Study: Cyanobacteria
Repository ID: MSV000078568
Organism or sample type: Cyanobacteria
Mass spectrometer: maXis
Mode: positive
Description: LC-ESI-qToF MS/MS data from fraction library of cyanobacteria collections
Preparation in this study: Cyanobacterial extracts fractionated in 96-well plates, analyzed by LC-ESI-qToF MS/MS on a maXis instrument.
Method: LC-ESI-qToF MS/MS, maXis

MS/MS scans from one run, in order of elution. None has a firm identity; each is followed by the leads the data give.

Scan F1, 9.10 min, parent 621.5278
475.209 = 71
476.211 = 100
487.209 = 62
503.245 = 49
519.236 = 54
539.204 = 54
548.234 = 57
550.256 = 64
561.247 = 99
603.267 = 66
Tentative composition C39H71O5+. The selected precursor is its M+2 isotope peak.

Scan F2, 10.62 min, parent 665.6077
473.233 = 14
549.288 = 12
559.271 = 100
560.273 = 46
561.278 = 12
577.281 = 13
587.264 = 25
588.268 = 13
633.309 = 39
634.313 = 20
Tentative composition C42H81O5+. This ion alone may not settle the call.

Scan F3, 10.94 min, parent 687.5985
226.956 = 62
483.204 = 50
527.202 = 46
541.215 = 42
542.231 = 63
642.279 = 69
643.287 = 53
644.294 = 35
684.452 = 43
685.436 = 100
Tentative composition C42H80NaO5+. This ion alone may not settle the call.

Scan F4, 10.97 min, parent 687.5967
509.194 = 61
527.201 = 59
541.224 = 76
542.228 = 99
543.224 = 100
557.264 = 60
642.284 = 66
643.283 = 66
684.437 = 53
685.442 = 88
Tentative composition C42H80NaO5+. This ion alone may not settle the call.
